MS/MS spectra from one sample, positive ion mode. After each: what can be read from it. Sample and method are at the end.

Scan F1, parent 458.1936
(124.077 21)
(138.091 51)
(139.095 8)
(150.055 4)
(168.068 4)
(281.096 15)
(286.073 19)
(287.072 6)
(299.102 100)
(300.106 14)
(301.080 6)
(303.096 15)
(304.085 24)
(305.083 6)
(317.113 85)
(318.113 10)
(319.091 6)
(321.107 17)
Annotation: Best ion formula, uncertain: C23H28N3O7+. Confidence 0.82. Observed at 3.5 min.
Peaks: m/z 124.077 C7H10NO+ | m/z 138.091 C8H12NO+ | m/z 150.055 C8H8NO2+ | m/z 281.096 C21H13O+ (C2H15N3O6 lost) | m/z 299.102 C16H15N2O4+ (C7H13NO3 lost) | m/z 317.113 C16H17N2O5+ (C7H11NO2 lost) | m/z 318.113 C20H16NO3+ (C3H12N2O4 lost) | m/z 321.107 C15H17N2O6+ (C8H11NO lost)

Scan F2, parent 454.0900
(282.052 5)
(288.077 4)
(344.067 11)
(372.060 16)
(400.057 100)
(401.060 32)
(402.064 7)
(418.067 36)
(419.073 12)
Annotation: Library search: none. No confident formula. Mass differences fit 2 H2O to 418.067, 3 H2O to 400.057. Observed at 3.8 min.

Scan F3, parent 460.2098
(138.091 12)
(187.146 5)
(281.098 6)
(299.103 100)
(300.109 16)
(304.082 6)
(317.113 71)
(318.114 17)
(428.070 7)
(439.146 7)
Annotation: Best ion formula, uncertain: C23H30N3O7+. Confidence 0.73. Observed at 3.8 min.
Peaks: m/z 138.091 C8H12NO+ | m/z 299.103 C16H15N2O4+ (C7H15NO3 lost) | m/z 300.109 C16H16N2O4+• | m/z 304.082 C15H14NO6+ (C8H16N2O lost) | m/z 317.113 C16H17N2O5+ (C7H13NO2 lost)

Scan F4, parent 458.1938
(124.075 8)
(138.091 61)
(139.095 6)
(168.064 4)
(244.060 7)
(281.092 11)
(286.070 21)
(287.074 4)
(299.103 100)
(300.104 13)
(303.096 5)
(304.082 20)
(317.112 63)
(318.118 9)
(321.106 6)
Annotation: Best ion formula, uncertain: C23H28N3O7+. Confidence 0.82. Observed at 3.5 min.
Peaks: m/z 124.075 C7H10NO+ | m/z 138.091 C8H12NO+ | m/z 244.060 C13H10NO4+ | m/z 281.092 C16H13N2O3+ (C7H15NO4 lost) | m/z 286.070 C15H12NO5+ (C8H16N2O2 lost) | m/z 299.103 C16H15N2O4+ (C7H13NO3 lost) | m/z 303.096 C15H15N2O5+ (C8H13NO2 lost) | m/z 304.082 C15H14NO6+ (C8H14N2O lost) | m/z 317.112 C16H17N2O5+ (C7H11NO2 lost)

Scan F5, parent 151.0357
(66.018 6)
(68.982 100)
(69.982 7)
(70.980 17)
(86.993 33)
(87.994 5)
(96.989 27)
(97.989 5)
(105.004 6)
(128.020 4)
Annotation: Likely magnesium adduct ion: MgC5H7N2O2+. Confidence 0.53. Observed at 0.2 min.

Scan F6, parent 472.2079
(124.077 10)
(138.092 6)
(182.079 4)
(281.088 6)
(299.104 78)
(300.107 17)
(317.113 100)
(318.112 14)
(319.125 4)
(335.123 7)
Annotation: Best ion formula, uncertain: C24H30N3O7+. Observed at 3.5 min.

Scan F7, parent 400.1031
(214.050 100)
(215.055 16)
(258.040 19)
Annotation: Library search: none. No confident formula. Observed at 3.3 min.

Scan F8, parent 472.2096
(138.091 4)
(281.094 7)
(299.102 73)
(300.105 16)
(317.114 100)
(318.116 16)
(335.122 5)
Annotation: Best ion formula, uncertain: C24H30N3O7+. Confidence 0.51. Observed at 3.8 min.
Peaks: m/z 138.091 C8H12NO+ | m/z 299.102 C16H15N2O4+ (C8H15NO3 lost) | m/z 317.114 C16H17N2O5+ (C8H13NO2 lost)

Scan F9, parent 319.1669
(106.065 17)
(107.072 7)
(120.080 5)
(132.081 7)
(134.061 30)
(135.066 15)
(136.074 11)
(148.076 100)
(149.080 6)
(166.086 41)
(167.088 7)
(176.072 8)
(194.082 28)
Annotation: Ion C17H23N2O4+, likely [M+H]+ of C17H22N2O4; structure open. Confidence 0.87. Observed at 4.1 min.
Peaks: m/z 106.065 C7H8N+ | m/z 120.080 C8H10N+ (C9H13NO4 lost) | m/z 132.081 C9H10N+ (C8H13NO4 lost) | m/z 134.061 C8H8NO+ (C9H15NO3 lost) | m/z 148.076 C9H10NO+ (C8H13NO3 lost) | m/z 166.086 C9H12NO2+ (C8H11NO2 lost) | m/z 194.082 C10H12NO3+ (C7H11NO lost)

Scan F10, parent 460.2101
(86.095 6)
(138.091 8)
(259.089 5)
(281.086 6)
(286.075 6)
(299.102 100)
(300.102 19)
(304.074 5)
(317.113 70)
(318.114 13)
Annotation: Best ion formula, uncertain: C23H30N3O7+. Confidence 0.73. Observed at 3.7 min.
Peaks: m/z 138.091 C8H12NO+ | m/z 299.102 C16H15N2O4+ (C7H15NO3 lost) | m/z 300.102 C20H14NO2+ (C3H16N2O5 lost) | m/z 317.113 C16H17N2O5+ (C7H13NO2 lost)

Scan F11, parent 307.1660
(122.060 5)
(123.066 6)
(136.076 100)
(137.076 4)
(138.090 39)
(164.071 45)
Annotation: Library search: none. No confident formula. Low-mass fragments fit 136.076 C8H10NO+, 123.066 C5H7N4+, 122.060 C7H8NO+. Possible markers: 136.076 (tyrosine immonium). Observed at 3.7 min.

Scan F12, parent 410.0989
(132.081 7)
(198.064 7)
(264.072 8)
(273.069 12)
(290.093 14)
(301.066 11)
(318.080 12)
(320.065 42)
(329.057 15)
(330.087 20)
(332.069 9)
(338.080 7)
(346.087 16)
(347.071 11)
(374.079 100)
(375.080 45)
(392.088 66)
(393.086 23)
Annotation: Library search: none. No confident formula. Mass differences fit H2O to 392.088. Low-mass fragments fit 132.081 C9H10N+. Observed at 3.8 min.

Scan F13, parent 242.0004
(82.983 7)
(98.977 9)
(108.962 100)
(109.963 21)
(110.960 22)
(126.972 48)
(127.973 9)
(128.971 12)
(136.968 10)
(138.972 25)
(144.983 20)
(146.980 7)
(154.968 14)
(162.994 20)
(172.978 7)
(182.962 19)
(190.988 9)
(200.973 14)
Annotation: Reads as inorganic or metal-containing ion. Confidence 0.80. Observed at 0.2 min.

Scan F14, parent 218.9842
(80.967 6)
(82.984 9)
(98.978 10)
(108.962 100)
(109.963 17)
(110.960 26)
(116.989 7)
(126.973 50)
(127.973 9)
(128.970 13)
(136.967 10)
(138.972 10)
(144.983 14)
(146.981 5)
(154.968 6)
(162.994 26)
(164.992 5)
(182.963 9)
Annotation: Reads as inorganic or metal-containing ion. Confidence 0.80. Observed at 0.2 min.

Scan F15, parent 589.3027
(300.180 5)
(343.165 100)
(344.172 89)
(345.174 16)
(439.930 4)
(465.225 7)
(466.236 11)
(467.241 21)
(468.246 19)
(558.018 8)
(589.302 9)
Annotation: [M+H]+ of C33H40N4O6; best candidate, uncertain: C=CC1=C(C)C(CC2=NC(=Cc3[nH]c(CC4NC(=O)C(C)=C4CC)c(C)c3CCC(=O)O)C(CCC(=O)O)=C2C)NC1=O. Likely class: Tetrapyrroles and derivatives. Confidence 0.54. Observed at 4.3 min.
Peaks: m/z 300.180 C15H26NO5+ | m/z 343.165 C19H23N2O4+ | m/z 344.172 C19H24N2O4+• | m/z 467.241 C26H33N3O5+• | m/z 589.302 precursor
Structure candidates for C33H40N4O6 [M+H]+, most likely first: C=CC1=C(C)C(CC2=NC(=Cc3[nH]c(CC4NC(=O)C(C)=C4CC)c(C)c3CCC(=O)O)C(CCC(=O)O)=C2C)NC1=O: 54% | other: 46%

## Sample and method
Source: Homo sapiens
MS platform: maXis
Preparation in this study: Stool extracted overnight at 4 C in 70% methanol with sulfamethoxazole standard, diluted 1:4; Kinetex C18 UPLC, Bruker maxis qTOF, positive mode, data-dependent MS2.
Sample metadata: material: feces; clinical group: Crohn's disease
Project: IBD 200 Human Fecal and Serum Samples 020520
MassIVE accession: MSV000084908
